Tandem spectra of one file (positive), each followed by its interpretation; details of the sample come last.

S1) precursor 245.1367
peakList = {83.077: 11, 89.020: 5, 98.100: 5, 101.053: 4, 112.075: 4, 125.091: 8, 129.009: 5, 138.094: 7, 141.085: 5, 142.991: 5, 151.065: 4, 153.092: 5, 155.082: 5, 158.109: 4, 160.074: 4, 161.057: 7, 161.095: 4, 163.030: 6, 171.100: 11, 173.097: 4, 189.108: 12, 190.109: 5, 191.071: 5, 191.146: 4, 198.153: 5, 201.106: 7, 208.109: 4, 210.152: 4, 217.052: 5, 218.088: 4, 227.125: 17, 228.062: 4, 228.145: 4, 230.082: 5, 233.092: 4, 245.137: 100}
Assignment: Best ion formula, uncertain: C12H21O5+. A better scan would help confirm this. Retention time: 164 s.

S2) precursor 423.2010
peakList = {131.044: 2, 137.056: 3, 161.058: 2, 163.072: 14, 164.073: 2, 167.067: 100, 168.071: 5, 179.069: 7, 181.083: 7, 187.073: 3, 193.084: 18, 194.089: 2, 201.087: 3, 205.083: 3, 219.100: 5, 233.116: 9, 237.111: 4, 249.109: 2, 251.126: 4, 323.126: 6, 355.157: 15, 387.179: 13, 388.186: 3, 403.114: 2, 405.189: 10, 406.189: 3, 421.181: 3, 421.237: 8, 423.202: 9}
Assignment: Composition C22H31O8+; not identified further. Some main peaks are unassigned, so the spectrum may be mixed. Retention time: 162 s.

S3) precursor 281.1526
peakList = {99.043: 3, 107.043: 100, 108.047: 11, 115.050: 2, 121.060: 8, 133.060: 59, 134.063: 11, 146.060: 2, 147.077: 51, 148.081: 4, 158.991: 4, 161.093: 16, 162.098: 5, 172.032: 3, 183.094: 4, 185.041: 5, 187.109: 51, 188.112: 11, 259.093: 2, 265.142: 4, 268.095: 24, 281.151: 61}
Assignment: Best ion formula, uncertain: C19H21O2+. This ion alone may not settle the call. Some main peaks are unassigned, so the spectrum may be mixed. Retention time: 166 s.

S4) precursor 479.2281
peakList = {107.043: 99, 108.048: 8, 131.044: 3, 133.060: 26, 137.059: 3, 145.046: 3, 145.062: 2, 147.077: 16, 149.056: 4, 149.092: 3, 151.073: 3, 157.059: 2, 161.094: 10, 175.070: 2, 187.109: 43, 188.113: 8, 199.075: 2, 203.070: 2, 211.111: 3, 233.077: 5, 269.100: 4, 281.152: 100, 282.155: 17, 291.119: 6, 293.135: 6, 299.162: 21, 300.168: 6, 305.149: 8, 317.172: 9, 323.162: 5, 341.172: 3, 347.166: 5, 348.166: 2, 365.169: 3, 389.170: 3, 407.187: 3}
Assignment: [M+H]+ of C25H34O9; a weak lead is OCC1OC(OC(CCc2ccc(O)cc2)CC(O)CCc2ccc(O)cc2)C(O)C(O)C1O or something close to it. Likely class: Diarylheptanoids. (p = 0.52). Retention time: 167 s.
Fragment ions: 161.094 C11H13O+; 187.109 C13H15O+; 233.077 C13H13O4+; 281.152 C19H21O2+ loss of C6H14O7; 291.119 C16H19O5+ loss of C9H16O4; 293.135 C16H21O5+ loss of C9H14O4; 299.162 C19H23O3+ loss of C6H12O6; 317.172 C19H25O4+ loss of C6H10O5
Structure candidates for C25H34O9 [M+H]+, most likely first: OCC1OC(OC(CCc2ccc(O)cc2)CC(O)CCc2ccc(O)cc2)C(O)C(O)C1O (0.32); OCC1OC(OC(CCc2ccc(O)cc2)C(O)CCCc2ccc(O)cc2)C(O)C(O)C1O (0.04); none of these (0.64)

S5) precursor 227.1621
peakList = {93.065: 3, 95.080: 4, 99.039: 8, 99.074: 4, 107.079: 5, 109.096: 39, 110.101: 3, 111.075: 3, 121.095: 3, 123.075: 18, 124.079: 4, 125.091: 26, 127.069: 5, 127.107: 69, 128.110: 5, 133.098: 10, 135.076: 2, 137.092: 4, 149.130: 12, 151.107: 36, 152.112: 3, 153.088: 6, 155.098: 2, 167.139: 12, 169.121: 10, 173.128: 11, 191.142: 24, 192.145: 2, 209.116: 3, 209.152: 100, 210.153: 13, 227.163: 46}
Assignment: Likely formula C13H22O3 ([M+H]+, ion C13H23O3+). Some main peaks are unassigned, so the spectrum may be mixed. Retention time: 164 s.

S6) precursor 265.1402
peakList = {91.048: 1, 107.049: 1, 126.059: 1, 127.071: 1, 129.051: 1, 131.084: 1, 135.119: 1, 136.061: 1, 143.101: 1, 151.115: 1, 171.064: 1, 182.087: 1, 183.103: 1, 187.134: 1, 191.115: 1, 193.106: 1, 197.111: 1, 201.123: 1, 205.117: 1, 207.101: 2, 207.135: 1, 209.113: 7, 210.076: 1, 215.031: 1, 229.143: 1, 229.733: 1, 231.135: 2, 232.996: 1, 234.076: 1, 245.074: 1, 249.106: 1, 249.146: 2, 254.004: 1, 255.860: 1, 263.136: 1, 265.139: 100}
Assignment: Best ion formula, uncertain: C15H21O4+. A better scan would help confirm this. Retention time: 169 s.

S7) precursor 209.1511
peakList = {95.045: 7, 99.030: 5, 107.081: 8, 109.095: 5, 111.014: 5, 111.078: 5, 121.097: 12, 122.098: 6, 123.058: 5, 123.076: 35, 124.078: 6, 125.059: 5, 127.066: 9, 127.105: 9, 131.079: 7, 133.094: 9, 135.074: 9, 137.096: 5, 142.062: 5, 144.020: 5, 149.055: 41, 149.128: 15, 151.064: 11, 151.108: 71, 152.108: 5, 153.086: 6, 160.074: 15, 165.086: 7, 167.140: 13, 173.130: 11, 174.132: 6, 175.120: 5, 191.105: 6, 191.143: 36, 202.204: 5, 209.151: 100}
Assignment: Composition C13H21O2+; not identified further. A better scan would help confirm this. Some main peaks are unassigned, so the spectrum may be mixed. Retention time: 165 s.

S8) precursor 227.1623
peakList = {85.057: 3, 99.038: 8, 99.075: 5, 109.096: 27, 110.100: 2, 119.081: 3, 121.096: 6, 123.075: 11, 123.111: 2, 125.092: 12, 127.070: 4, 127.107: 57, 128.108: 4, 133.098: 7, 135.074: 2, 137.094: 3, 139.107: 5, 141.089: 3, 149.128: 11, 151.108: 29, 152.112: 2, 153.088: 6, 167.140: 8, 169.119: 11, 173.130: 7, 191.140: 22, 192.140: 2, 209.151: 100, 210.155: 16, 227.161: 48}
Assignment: Composition C13H23O3+; not identified further. A better scan would help confirm this. Some main peaks are unassigned, so the spectrum may be mixed. Retention time: 165 s.

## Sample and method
Species: Homo sapiens
Acquired on: maXis
Study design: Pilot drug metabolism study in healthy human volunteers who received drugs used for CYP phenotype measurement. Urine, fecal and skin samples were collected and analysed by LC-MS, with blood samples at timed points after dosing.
Clinical group: healthy
Material: skin
Dataset: DrugMetabolism
Keywords: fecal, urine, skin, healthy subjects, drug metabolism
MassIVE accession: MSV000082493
